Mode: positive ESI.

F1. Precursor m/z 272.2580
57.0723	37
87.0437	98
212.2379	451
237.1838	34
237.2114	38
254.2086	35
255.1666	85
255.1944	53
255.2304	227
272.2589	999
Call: Best ion formula, uncertain: C16H34NO2+. This scan alone may not settle the call. Confidence 0.73. Retention time: 74 s.
Assigned peaks: m/z 87.0437 C4H7O2+; m/z 212.2379 C14H30N+ loss of C2H4O2; m/z 255.2304 C16H31O2+ loss of NH3; m/z 272.2589 C16H34NO2+ (precursor)

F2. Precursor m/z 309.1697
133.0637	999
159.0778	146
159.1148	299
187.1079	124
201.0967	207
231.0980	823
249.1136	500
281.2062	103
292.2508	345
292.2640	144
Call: Best ion formula, uncertain: C17H25O5+. This scan alone may not settle the call. Retention time: 74 s.

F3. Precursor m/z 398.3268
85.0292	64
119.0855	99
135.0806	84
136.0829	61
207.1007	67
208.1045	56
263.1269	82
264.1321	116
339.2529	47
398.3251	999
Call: Best ion formula, uncertain: C23H44NO4+. Retention time: 64 s.

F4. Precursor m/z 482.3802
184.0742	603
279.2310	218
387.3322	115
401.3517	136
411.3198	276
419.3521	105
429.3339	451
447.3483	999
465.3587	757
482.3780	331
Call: Ranked ion formulas (unconfirmed): C28H52NO5+, score 0.20. Retention time: 68 s.

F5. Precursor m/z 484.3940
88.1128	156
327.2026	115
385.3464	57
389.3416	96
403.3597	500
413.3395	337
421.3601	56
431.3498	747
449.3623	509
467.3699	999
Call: Precursor loses NH3 to 467.3699. Low-mass fragments fit 88.1128 C5H14N+. Retention time: 63 s.

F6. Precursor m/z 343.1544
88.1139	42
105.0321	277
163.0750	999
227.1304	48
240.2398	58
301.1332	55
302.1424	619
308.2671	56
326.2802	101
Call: Ranked ion formulas (unconfirmed): C21H19N4O+, score 0.21. Retention time: 62 s.

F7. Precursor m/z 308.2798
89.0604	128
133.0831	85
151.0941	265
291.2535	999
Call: Precursor loses NH3 to 291.2535. Low-mass fragments fit 89.0604 C4H9O2+. Retention time: 74 s.

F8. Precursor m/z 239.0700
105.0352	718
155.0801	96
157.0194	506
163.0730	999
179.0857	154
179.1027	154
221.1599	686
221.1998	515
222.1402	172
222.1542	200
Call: Best ion formula, uncertain: C15H11O3+. This spectrum alone may not be enough to confirm it. Some main peaks are unassigned, so the spectrum may be mixed. Retention time: 61 s.

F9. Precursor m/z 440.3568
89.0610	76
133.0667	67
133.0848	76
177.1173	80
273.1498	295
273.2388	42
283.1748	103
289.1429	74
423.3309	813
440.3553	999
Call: Likely formula C22H46O7 ([M+NH4]+, ion C22H50NO7+). This scan alone may not settle the call. Confidence 0.91. Retention time: 72 s.
Ranked candidates for C22H46O7 [M+NH4]+: CCCCCCCCCCOCCOCCOCCOCCOCCOCCO: 0.48; CCCCCC(CCC)COCCOCCOCCOCCOCCOCCO: 0.04; CCCCCCCC(C)COCCOCCOCCOCCOCCOCCO: 0.03; CC(C)CCCCCCCOCCOCCOCCOCCOCCOCCO: 0.03; something else: 0.42
Assigned peaks: m/z 133.0848 C6H13O3+; m/z 283.1748 C12H27O7+; m/z 423.3309 C22H47O7+ loss of NH3; m/z 440.3553 C22H50NO7+ (precursor)

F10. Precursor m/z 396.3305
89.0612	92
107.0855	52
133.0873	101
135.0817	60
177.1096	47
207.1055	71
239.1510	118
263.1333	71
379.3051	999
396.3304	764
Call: Likely formula C20H42O6 ([M+NH4]+, ion C20H46NO6+). This scan alone may not settle the call. Confidence 0.91. Retention time: 71 s.
Ranked candidates for C20H42O6 [M+NH4]+: 2-[2-[2-[2-(2-decoxyethoxy)ethoxy]ethoxy]ethoxy]ethanol, CCCCCCCCCCOCCOCCOCCOCCOCCO: 0.31; CC(C)CCCCCCCOCCOCCOCCOCCOCCO: 0.10; CCCCCCC(C)CCOCCOCCOCCOCCOCCO: 0.05; CCCCC(C)CCCCOCCOCCOCCOCCOCCO: 0.05; CCCCCCCC(C)COCCOCCOCCOCCOCCO: 0.04; something else: 0.45
Assigned peaks: m/z 107.0855 C8H11+; m/z 379.3051 C20H43O6+ loss of NH3; m/z 396.3304 C20H46NO6+ (precursor)

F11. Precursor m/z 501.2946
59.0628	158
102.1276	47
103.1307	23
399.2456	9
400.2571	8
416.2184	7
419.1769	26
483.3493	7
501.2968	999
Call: Best ion formula, uncertain: C28H41N2O6+. This ion alone may not settle the call. Retention time: 73 s.

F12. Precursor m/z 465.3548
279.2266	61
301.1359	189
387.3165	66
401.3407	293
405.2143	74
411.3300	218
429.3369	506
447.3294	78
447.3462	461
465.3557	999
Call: Best ion formula, uncertain: C28H49O5+. Confidence 0.70. Retention time: 65 s.
Assigned peaks: m/z 401.3407 C27H45O2+ loss of CH2O2 + H2O; m/z 429.3369 C28H45O3+ loss of 2 H2O; m/z 447.3462 C28H47O4+ loss of H2O; m/z 465.3557 C28H49O5+ (precursor)

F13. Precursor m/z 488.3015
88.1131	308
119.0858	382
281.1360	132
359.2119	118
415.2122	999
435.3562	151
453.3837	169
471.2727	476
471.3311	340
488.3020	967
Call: Low-mass fragments fit 119.0858 C9H11+, 88.1131 C5H14N+. Retention time: 70 s.

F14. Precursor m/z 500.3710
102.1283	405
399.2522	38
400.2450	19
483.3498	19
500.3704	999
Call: Best ion formula, uncertain: C29H51NNaO4+. This ion alone may not settle the call. Confidence 0.76. Retention time: 72 s.
Assigned peaks: m/z 102.1283 C6H16N+; m/z 399.2522 C23H36NaO4+; m/z 400.2450 C22H35NNaO4+; m/z 500.3704 C29H51NNaO4+ (precursor)

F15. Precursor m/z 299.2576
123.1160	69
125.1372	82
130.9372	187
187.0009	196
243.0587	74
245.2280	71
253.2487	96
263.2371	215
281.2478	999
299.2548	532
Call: Precursor loses H2O to 281.2478, 2 H2O to 263.2371. Ranked ion formulas (unconfirmed): C18H35O3+, score 0.92. If C18H35O3+: fragments: 281.2478 C18H33O2+, 263.2371 C18H31O+, 245.2280 C18H29+, 123.1160 C9H15+. Retention time: 64 s.

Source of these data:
Study design: Plasma from patients in an intensive weight management clinic was profiled by untargeted metabolomics. Patients differed in glycemic status (normoglycemic, pre-diabetic, diabetic) and in the presence of neuropathy. The design supports comparing these groups.
Sample metadata: method: reversed-phase LC-MS QTOF positive mode; run type: pooled QC
Dataset: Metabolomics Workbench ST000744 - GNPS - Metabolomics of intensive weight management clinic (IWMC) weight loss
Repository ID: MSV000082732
